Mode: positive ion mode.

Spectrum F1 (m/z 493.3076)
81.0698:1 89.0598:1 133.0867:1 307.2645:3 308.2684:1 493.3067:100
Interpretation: Ion formula probably C30H41N2O4+. A better scan would help confirm this. It comes off at 1138 s.

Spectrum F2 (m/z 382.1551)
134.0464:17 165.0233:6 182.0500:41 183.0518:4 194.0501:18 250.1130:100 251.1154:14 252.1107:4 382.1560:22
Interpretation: Precursor loses C5H8O4 to 250.1130. Likely CSc1nc(NCC=C(C)C)c2ncn(C3OC(CO)C(O)C3O)c2n1 (C16H23N5O4S, [M+H]+). Likely class: Purine nucleosides. It comes off at 686 s.
Candidates for C16H23N5O4S [M+H]+, with the chance of each: CSc1nc(NCC=C(C)C)c2ncn(C3OC(CO)C(O)C3O)c2n1, p=74%; something else, p=26%

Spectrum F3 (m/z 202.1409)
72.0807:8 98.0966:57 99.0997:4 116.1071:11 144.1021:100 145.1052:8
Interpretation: Unassigned. It comes off at 177 s.

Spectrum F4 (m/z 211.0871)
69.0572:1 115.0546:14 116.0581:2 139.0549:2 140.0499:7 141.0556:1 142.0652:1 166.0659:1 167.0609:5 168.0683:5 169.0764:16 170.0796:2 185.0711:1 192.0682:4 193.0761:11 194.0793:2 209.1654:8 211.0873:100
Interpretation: Precursor loses H2O to 193.0761, C2H2O to 169.0764. Main product ions: 193.0761 C13H9N2+, 169.0764 C11H9N2+, 115.0546 C9H7+. [M+H]+ of C13H10N2O; a weak lead is 1-acetyl beta carboline, CC(=O)c1nccc2c1[nH]c1ccccc12 or something close to it. It comes off at 724 s.
Candidates for C13H10N2O [M+H]+, with the chance of each: 1-acetyl beta carboline, CC(=O)c1nccc2c1[nH]c1ccccc12, p=48%; 1-(1H-perimidin-2-yl)ethanone, CC(=O)C1=Nc2cccc3cccc(c23)N1, p=6%; 1-(9H-pyrido[3,4-b]indol-4-yl)ethanone, CC(=O)c1cncc2[nH]c3ccccc3c12, p=3%; something else, p=43%

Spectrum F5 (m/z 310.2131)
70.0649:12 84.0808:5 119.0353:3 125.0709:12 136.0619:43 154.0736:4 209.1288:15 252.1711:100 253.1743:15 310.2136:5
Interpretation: Small ions: 84.0808 C5H10N+, 70.0649 C4H8N+. Tentative formulas, best first: C16H28N3O3+ (score 0.76, explains 83%). The first would be C16H27N3O3 as [M+H]+. It comes off at 361 s.

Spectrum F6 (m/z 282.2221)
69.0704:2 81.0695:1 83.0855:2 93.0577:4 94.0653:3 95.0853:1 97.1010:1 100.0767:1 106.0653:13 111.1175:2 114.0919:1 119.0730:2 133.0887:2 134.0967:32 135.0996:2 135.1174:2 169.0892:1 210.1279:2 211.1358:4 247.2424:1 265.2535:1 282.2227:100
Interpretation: [M+H]+ of C20H27N; best candidate, uncertain: N-phenyl-4-(2,4,4-trimethylpentan-2-yl)aniline, CC(C)(C)CC(C)(C)c1ccc(Nc2ccccc2)cc1. Likely class: Benzene and substituted derivatives. It comes off at 1140 s.
Candidates for C20H27N [M+H]+, with the chance of each: N-phenyl-4-(2,4,4-trimethylpentan-2-yl)aniline, CC(C)(C)CC(C)(C)c1ccc(Nc2ccccc2)cc1, p=53%; DBDPA, CC(C)(C)c1ccc(Nc2ccc(C(C)(C)C)cc2)cc1, p=10%; 4-(2-methylheptan-2-yl)-N-phenylaniline, CCCCCC(C)(C)c1ccc(Nc2ccccc2)cc1, p=6%; something else, p=31%

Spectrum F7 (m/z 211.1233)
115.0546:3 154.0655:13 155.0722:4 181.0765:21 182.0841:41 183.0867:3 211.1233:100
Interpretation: Fragment formulas: 181.0765 C12H9N2+, 154.0655 C11H8N+. [M+H]+ of C14H14N2; best candidate, uncertain: 1-propyl-9H-pyrido[3,4-b]indole, CCCc1nccc2c1[nH]c1ccccc12. It comes off at 553 s.
Candidates for C14H14N2 [M+H]+, with the chance of each: 1-propyl-9H-pyrido[3,4-b]indole, CCCc1nccc2c1[nH]c1ccccc12, p=67%; something else, p=33%

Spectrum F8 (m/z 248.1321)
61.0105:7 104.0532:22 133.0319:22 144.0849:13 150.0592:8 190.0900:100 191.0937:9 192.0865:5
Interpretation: Fragment formulas: 190.0900 C8H16NO2S+, 104.0532 C4H10NS+. Likely formula C11H21NO3S ([M+H]+, ion C11H22NO3S+). It comes off at 345 s.

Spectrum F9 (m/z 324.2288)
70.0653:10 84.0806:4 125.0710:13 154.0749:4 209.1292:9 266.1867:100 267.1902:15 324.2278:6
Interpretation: Ion formula probably C17H30N3O3+. It comes off at 381 s.

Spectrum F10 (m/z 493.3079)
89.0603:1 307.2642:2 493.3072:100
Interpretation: Ion formula probably C30H41N2O4+. A better scan would help confirm this. It comes off at 1135 s.

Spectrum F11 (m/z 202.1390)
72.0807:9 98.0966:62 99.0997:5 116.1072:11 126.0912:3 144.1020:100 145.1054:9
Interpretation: Small ions: 98.0966 C6H12N+, 72.0807 C4H10N+. It comes off at 140 s.

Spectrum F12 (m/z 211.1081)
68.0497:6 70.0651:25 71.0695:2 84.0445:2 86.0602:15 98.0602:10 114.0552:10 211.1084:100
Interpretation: Assigned ions: 114.0552 C5H8NO2+, 98.0602 C5H8NO+, 86.0602 C4H8NO+, 84.0445 C4H6NO+, 70.0651 C4H8N+, 68.0497 C4H6N+. [M+H]+ of C10H14N2O3; a weak lead is Cyclic-Pro-hyp, O=C1C2CC(O)CN2C(=O)C2CCCN12 or something close to it. Likely class: Carboxylic acids and derivatives. It comes off at 265 s.
Candidates for C10H14N2O3 [M+H]+, with the chance of each: Cyclic-Pro-hyp, O=C1C2CC(O)CN2C(=O)C2CCCN12, p=60%; something else, p=40%

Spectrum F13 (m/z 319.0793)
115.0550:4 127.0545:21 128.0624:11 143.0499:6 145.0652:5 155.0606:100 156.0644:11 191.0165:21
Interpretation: Fragment formulas: 191.0165 C10H7O2S+, 127.0545 C10H7+. Ion formula probably C20H15O2S+. Some main peaks are unassigned, so the spectrum may be mixed. It comes off at 927 s.

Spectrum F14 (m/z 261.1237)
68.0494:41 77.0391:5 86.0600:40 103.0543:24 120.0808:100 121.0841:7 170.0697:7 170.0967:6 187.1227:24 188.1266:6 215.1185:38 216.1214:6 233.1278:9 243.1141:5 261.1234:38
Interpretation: Precursor loses CH2O2 to 215.1185, C2H2O3 to 187.1227. [M+H]+ of C14H16N2O3; probably cyclo(-L-Phe-D-6-Hyp), O=C1C(Cc2ccccc2)N=C(O)C2(O)CCCN12 or a near isomer. It comes off at 442 s.
Candidates for C14H16N2O3 [M+H]+, with the chance of each: cyclo(Phe-4-Hyp), O=C1C(Cc2ccccc2)N=C(O)C2CC(O)CN12, p=30%; cyclo(-L-Phe-D-6-Hyp), O=C1C(Cc2ccccc2)N=C(O)C2(O)CCCN12, p=22%; O=C1NC(Cc2ccccc2)C(=O)N2CCC(O)C12, p=8%; 3S-hydroxylcyclo(S-Pro-S-Phe), O=C1NC(Cc2ccccc2)C(=O)N2C(O)CCC12, p=6%; something else, p=34%

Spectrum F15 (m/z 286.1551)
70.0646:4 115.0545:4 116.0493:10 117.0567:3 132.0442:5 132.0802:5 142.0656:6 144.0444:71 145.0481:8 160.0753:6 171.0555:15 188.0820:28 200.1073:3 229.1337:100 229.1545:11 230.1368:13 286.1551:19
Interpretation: Tentative formulas, best first: C16H20N3O2+ (score 0.80, explains 83%). The first would be C16H19N3O2 as [M+H]+. Under C16H20N3O2+: main product ions: 229.1337 C14H17N2O+, 188.0820 C10H10N3O+, 171.0555 C10H7N2O+, 144.0444 C9H6NO+. It comes off at 445 s.

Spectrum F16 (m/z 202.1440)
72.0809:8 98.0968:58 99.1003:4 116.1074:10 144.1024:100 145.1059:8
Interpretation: Main product ions: 144.1024 C7H14NO2+, 116.1074 C6H14NO+, 98.0968 C6H12N+, 72.0809 C4H10N+. Likely CC(=O)CC(C)NC(C(=O)O)C(C)C (C10H19NO3, [M+H]+). Likely class: Carboxylic acids and derivatives. It comes off at 136 s.
Candidates for C10H19NO3 [M+H]+, with the chance of each: CC(=O)CC(C)NC(C(=O)O)C(C)C, p=72%; something else, p=28%

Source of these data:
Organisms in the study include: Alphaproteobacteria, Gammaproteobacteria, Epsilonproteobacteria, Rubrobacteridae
Mass spectrometer: maXis
Material: bacterial cells
Extract: acetone extract of biomass
Method: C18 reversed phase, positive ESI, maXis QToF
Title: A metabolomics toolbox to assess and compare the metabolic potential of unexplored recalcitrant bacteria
